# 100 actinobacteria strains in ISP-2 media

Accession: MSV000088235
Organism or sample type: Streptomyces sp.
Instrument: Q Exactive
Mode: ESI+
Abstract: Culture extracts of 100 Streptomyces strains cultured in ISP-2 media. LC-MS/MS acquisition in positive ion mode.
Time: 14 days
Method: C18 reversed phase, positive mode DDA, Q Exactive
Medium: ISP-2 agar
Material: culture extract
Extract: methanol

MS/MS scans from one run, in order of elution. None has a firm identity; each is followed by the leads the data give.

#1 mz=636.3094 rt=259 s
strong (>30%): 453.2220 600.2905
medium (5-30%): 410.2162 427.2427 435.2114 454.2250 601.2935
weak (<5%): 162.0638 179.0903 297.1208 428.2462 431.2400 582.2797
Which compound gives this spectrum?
Mass differences fit 2 H2O to 600.2905. Ion C30H46N5O8S+, likely [M+H]+ of C30H45N5O8S; structure open. A better scan would help confirm this. Confidence 0.72.

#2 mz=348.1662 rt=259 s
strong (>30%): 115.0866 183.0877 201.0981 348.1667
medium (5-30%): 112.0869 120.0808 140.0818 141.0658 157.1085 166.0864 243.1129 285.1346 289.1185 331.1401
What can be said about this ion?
Mass differences fit NH3 to 331.1401. Main product ions: 201.0981 C7H13N4O3+, 183.0877 C7H11N4O2+, 115.0866 C5H11N2O+. Ion C16H22N5O4+, likely [M+H]+ of C16H21N5O4; structure open. Confidence 0.85.

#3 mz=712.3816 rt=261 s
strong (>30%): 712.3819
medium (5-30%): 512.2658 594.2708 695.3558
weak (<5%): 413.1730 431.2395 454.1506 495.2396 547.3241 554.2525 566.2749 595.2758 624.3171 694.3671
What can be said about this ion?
Mass differences fit NH3 to 695.3558. Ranked ion formulas (unconfirmed): C38H54N3O10+ 0.29; C39H58N3O5S2+ 0.10. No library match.

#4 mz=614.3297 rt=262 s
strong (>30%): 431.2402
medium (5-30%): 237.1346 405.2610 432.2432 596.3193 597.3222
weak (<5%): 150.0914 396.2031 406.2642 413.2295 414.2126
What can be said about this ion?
Mass differences fit H2O to 596.3193. Best ion formula, uncertain: C30H44N7O7+. Confidence 0.53.

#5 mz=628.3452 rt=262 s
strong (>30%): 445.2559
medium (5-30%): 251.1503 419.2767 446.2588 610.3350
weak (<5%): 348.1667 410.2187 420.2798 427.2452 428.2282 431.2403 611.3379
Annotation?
Mass differences fit H2O to 610.3350. Main product ions: 610.3350 C31H44N7O6+, 445.2559 C22H33N6O4+. Best ion formula, uncertain: C31H46N7O7+. Likely class: Carboxylic acids and derivatives. Confidence 0.83.

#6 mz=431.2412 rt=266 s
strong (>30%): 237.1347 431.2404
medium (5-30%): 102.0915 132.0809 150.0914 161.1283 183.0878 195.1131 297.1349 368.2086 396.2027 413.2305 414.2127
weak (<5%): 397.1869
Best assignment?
Mass differences fit H2O to 413.2305, H2O + NH3 to 396.2027. Best ion formula, uncertain: C21H31N6O4+. Confidence 0.77.

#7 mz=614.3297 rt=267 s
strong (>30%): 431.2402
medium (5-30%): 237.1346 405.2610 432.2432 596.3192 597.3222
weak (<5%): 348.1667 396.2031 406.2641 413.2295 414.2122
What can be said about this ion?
Mass differences fit H2O to 596.3192. Fragment formulas: 596.3192 C30H42N7O6+, 431.2402 C21H31N6O4+. Best ion formula, uncertain: C30H44N7O7+. Confidence 0.53.

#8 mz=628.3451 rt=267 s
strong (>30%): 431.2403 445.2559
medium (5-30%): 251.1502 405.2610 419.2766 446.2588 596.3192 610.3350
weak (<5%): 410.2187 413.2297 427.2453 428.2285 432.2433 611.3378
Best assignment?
Mass differences fit H2O to 610.3350. Main product ions: 610.3350 C31H44N7O6+, 596.3192 C30H42N7O6+, 445.2559 C22H33N6O4+, 431.2403 C21H31N6O4+. Best ion formula, uncertain: C31H46N7O7+. Likely class: Carboxylic acids and derivatives. Confidence 0.83.

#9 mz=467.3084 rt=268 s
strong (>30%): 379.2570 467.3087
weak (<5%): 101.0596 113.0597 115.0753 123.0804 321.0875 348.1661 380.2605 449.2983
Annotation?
Best ion formula, uncertain: C23H44N2NaO6+. This ion alone may not settle the call. Confidence 0.73.

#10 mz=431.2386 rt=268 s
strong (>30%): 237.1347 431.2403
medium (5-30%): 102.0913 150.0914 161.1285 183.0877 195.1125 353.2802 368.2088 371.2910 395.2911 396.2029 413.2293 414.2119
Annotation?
Mass differences fit NH3 to 414.2119, H2O to 413.2293, H2O + NH3 to 396.2029. Assigned ions: 414.2119 C21H28N5O4+, 413.2293 C21H29N6O3+, 396.2029 C21H26N5O3+, 237.1347 C11H17N4O2+, 183.0877 C7H11N4O2+, 150.0914 C9H12NO+. Best ion formula, uncertain: C21H31N6O4+. Confidence 0.77.

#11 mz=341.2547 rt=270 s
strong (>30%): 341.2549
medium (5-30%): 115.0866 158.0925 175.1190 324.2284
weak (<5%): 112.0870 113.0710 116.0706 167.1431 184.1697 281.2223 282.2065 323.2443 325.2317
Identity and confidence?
Mass differences fit NH3 to 324.2284, H2O to 323.2443. Tentatively the lipid FA 11:1 amide of arginine (C17H32N4O3, [M+H]+). Confidence 0.69.

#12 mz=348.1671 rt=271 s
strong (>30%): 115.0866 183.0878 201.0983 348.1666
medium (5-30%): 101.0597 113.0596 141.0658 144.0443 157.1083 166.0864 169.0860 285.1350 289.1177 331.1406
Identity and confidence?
Mass differences fit NH3 to 331.1406. Ion C16H22N5O4+, likely [M+H]+ of C16H21N5O4; structure open. Confidence 0.83.

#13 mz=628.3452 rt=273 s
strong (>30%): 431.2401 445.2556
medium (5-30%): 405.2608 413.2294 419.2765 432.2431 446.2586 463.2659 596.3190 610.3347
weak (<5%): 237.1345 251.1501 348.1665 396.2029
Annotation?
Mass differences fit H2O to 610.3347, CH4O to 596.3190. Best ion formula, uncertain: C31H46N7O7+. Likely class: Carboxylic acids and derivatives. Confidence 0.83.

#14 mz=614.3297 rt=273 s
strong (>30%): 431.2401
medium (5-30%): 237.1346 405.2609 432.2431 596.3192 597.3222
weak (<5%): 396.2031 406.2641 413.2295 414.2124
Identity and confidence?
Mass differences fit H2O to 596.3192. Peaks explained: 596.3192 C30H42N7O6+, 431.2401 C21H31N6O4+. Best ion formula, uncertain: C30H44N7O7+. Confidence 0.53.

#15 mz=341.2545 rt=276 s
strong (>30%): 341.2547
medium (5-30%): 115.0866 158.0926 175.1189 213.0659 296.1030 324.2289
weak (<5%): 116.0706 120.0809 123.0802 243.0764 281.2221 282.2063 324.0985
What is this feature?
Mass differences fit NH3 to 324.2289. Probably FA 11:1 amide of arginine, C17H32N4O3, as [M+H]+. Confidence 0.78.

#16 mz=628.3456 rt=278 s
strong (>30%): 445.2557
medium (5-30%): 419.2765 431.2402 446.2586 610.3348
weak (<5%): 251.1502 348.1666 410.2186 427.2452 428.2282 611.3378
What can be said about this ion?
Mass differences fit H2O to 610.3348. Best ion formula, uncertain: C31H46N7O7+. Likely class: Carboxylic acids and derivatives. Confidence 0.83.

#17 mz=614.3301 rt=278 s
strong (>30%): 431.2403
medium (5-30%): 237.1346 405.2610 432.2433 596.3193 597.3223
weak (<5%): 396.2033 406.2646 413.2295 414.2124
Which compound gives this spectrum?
Mass differences fit H2O to 596.3193. Best ion formula, uncertain: C30H44N7O7+. Confidence 0.53.

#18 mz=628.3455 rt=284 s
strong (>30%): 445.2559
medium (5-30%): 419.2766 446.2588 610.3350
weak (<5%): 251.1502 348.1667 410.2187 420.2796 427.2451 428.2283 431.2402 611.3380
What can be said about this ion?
Mass differences fit H2O to 610.3350. Fragment formulas: 610.3350 C31H44N7O6+, 445.2559 C22H33N6O4+, 431.2402 C21H31N6O4+. Best ion formula, uncertain: C31H46N7O7+. Likely class: Carboxylic acids and derivatives. Confidence 0.83.

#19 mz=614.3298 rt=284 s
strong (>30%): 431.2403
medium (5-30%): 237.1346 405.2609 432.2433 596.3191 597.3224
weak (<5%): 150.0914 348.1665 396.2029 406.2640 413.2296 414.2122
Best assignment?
Mass differences fit H2O to 596.3191. Fragment formulas: 596.3191 C30H42N7O6+, 431.2403 C21H31N6O4+. Best ion formula, uncertain: C30H44N7O7+. Confidence 0.53.

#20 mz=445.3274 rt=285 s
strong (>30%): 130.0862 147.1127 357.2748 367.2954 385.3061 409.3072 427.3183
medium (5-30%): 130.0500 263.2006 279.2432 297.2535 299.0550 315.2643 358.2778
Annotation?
Mass differences fit H2O to 427.3183, 2 H2O to 409.3072, C2H4O2 to 385.3061. Best ion formula, uncertain: C23H45N2O6+. A better scan would help confirm this. Confidence 0.79.

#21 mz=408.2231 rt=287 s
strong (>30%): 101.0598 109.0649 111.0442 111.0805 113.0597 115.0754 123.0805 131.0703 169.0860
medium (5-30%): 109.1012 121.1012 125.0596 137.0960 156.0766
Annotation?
Ion C18H34NO9+, likely [M+NH4]+ of C18H30O9; structure open. Confidence 0.75.

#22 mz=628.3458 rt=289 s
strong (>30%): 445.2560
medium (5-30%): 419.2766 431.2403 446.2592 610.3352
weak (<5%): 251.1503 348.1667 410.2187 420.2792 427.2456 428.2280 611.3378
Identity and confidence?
Mass differences fit H2O to 610.3352. Best ion formula, uncertain: C31H46N7O7+. Likely class: Carboxylic acids and derivatives. Confidence 0.83.

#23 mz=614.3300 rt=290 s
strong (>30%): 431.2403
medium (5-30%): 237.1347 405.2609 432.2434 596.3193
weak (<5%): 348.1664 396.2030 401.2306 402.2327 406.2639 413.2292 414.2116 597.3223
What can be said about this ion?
Mass differences fit H2O to 596.3193. Best ion formula, uncertain: C30H44N7O7+. Confidence 0.53.

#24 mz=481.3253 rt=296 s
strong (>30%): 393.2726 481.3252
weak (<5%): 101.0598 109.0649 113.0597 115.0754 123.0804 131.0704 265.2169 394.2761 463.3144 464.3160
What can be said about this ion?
Best ion formula, uncertain: C24H46N2NaO6+. This ion alone may not settle the call. Confidence 0.64.

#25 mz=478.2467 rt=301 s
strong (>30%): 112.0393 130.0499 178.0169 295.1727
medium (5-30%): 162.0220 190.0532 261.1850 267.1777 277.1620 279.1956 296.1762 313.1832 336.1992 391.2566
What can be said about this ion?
Low-mass fragments fit 130.0499 C5H8NO3+, 112.0393 C5H6NO2+. Ranked ion formulas (unconfirmed): C22H40NO8S+ 0.29. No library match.

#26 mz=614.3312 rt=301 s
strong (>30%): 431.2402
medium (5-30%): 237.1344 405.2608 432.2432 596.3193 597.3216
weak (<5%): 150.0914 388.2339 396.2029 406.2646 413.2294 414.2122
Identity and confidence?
Mass differences fit H2O to 596.3193. Fragment formulas: 596.3193 C30H42N7O6+, 431.2402 C21H31N6O4+. Best ion formula, uncertain: C30H44N7O7+. Confidence 0.53.

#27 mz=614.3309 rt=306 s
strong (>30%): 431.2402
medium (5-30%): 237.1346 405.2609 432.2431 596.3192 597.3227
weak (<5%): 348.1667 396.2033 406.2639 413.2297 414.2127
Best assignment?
Mass differences fit H2O to 596.3192. Best ion formula, uncertain: C30H44N7O7+. Confidence 0.53.

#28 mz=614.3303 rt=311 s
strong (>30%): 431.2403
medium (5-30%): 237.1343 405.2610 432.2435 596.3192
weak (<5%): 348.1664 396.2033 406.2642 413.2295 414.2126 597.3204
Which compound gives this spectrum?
Mass differences fit H2O to 596.3192. Main product ions: 596.3192 C30H42N7O6+, 431.2403 C21H31N6O4+. Best ion formula, uncertain: C30H44N7O7+. Confidence 0.53.

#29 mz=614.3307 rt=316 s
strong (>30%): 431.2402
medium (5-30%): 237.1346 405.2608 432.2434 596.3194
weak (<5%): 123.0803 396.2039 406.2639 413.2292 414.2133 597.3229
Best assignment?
Mass differences fit H2O to 596.3194. Best ion formula, uncertain: C30H44N7O7+. Confidence 0.53.
